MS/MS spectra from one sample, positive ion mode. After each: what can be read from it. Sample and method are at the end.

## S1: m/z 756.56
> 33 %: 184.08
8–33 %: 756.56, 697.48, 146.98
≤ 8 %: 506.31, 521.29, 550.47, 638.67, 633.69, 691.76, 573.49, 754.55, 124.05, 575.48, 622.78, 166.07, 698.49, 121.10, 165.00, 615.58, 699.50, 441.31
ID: Tentatively the lipid PC 34:3 (C42H78NO8P, [M+H]+). This scan alone may not settle the call. Confidence 0.64. Observed at 7.2 min.

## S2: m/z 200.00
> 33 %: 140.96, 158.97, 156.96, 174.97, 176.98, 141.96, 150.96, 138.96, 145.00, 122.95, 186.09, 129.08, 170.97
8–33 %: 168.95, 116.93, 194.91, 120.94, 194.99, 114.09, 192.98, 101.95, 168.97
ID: Reads as inorganic or metal-containing ion. Confidence 0.65. Observed at 7.3 min.

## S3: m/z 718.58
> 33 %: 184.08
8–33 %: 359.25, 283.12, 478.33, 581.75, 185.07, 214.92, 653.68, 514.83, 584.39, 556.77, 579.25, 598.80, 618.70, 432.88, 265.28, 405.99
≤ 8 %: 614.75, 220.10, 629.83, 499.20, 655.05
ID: Ion C40H81NO7P+, likely [M+H]+ of C40H80NO7P; structure open. Confidence 0.74. Observed at 7.4 min.

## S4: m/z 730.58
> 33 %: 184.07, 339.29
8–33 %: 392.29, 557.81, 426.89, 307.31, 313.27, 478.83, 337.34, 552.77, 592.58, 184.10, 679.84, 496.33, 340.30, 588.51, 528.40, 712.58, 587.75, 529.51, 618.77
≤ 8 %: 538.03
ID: Best ion formula, uncertain: C41H81NO7P+. This scan alone may not settle the call. Confidence 0.75. Observed at 7.4 min.

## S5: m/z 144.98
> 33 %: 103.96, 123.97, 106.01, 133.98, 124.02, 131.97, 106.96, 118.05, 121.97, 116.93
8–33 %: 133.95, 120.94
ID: Reads as inorganic or metal-containing ion. Confidence 0.65. Observed at 7.4 min.

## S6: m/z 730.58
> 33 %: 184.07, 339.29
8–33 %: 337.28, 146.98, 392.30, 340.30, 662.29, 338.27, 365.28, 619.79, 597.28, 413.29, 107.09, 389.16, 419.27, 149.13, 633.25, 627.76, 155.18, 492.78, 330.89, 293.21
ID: Best ion formula, uncertain: C41H81NO7P+. This scan alone may not settle the call. Observed at 8.1 min.

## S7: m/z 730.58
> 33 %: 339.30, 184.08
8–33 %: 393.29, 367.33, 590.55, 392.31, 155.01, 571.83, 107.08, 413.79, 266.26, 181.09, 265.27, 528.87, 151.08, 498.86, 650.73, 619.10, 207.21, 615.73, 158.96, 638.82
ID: Best ion formula, uncertain: C41H81NO7P+. This scan alone may not settle the call. Observed at 8.1 min.

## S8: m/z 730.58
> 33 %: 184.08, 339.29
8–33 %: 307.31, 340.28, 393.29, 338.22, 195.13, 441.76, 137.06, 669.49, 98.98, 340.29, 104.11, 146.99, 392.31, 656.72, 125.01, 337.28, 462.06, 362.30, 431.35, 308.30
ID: Best ion formula, uncertain: C41H81NO7P+. This scan alone may not settle the call. Observed at 8.2 min.

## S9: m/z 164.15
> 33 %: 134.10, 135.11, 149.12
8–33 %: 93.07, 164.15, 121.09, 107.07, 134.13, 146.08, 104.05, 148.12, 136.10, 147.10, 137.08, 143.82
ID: Ion formula C11H18N+; adduct and structure open. This scan alone may not settle the call. Observed at 8.6 min.

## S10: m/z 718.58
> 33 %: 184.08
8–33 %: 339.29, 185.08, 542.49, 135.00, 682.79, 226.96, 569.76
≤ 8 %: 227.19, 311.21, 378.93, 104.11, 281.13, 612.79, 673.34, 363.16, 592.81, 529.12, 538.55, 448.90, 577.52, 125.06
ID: Tentatively the lipid PC O-32:1 (C40H80NO7P, [M+H]+). This scan alone may not settle the call. Confidence 0.70. Observed at 8.8 min.

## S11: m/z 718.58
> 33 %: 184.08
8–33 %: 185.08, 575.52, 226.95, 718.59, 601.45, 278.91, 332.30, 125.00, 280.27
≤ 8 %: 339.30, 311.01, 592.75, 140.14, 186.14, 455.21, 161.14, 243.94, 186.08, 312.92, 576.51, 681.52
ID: Best ion formula, uncertain: C40H81NO7P+. Observed at 8.8 min.

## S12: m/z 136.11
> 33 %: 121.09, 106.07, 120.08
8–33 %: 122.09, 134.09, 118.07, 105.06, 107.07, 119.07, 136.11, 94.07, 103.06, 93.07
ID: Ion formula C9H14N+; adduct and structure open. This scan alone may not settle the call. Observed at 8.9 min.

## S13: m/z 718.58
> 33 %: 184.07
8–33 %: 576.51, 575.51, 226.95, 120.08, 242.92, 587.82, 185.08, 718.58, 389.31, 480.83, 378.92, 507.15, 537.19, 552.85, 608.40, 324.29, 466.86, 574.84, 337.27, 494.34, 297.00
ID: Ion formula C40H81NO7P+; adduct and structure open. This scan alone may not settle the call. Confidence 0.91. Observed at 9.0 min.

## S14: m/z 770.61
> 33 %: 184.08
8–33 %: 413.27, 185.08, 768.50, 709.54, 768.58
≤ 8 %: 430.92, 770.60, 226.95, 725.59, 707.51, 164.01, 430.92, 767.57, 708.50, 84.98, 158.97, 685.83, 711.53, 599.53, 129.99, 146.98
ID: Tentatively the lipid PC O-36:3 (C44H84NO7P, [M+H]+). This scan alone may not settle the call. Confidence 0.69. Observed at 9.0 min.

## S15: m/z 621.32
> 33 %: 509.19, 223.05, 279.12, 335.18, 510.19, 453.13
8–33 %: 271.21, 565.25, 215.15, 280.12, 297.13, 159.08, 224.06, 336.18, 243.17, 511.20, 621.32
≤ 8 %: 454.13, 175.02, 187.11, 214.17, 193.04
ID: Best ion formula, uncertain: C33H51O7P2+. This scan alone may not settle the call. Confidence 0.68. Observed at 9.1 min.
Chance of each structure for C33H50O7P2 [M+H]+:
- CC(C)(C)c1ccc(OP2OCC3(CO2)COP(=O)(Oc2ccc(C(C)(C)C)cc2C(C)(C)C)OC3)c(C(C)(C)C)c1 0.18
- other 0.82

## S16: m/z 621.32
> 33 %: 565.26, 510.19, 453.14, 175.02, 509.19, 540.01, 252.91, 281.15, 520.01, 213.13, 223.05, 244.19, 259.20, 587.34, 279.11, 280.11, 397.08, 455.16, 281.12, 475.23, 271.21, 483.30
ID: Ion formula C33H51O7P2+; adduct and structure open. This scan alone may not settle the call. Observed at 9.1 min.

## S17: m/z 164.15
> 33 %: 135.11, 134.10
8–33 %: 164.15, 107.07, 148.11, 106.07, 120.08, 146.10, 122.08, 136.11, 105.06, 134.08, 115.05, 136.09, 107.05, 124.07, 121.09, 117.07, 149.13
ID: Ion C11H18N+, likely [M+H]+ of C11H17N; structure open. This scan alone may not settle the call. Confidence 0.91. Observed at 9.1 min.

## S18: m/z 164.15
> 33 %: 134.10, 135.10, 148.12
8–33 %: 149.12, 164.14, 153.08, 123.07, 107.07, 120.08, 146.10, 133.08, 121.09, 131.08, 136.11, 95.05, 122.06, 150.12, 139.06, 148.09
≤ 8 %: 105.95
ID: Ion formula C11H18N+; adduct and structure open. This scan alone may not settle the call. Observed at 9.2 min.

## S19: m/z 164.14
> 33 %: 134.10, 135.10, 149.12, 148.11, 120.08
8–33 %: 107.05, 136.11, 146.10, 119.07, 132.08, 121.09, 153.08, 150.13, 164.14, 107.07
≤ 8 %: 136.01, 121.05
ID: Ion C11H18N+, likely [M+H]+ of C11H17N; structure open. Observed at 9.2 min.

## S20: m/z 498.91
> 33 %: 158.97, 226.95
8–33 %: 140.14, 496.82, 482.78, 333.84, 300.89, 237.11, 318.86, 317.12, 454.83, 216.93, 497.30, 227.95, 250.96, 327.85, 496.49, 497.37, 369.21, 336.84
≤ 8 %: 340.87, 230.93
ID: Reads as inorganic or metal-containing ion. Confidence 0.65. Observed at 9.3 min.

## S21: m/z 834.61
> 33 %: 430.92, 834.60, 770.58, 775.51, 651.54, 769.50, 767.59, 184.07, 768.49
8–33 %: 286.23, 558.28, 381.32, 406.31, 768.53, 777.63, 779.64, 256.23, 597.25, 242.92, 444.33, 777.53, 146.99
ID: Best ion formula, uncertain: C46H86NNaO8P+. This ion alone may not settle the call. Observed at 9.3 min.

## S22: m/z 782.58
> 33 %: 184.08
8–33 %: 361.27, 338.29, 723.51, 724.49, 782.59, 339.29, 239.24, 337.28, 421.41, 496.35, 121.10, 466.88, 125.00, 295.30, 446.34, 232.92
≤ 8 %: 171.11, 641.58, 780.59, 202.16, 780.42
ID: Tentatively the lipid PC 36:4 (C44H80NO8P, [M+H]+). This scan alone may not settle the call. Confidence 0.60. Observed at 9.4 min.

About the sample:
Organism: Homo sapiens
MS platform: maXis
Run details: material: sputum; extract: ethyl acetate then methanol; method: Bruker maXis qTOF, positive mode, LC-MS/MS; clinical group: cystic fibrosis
Study: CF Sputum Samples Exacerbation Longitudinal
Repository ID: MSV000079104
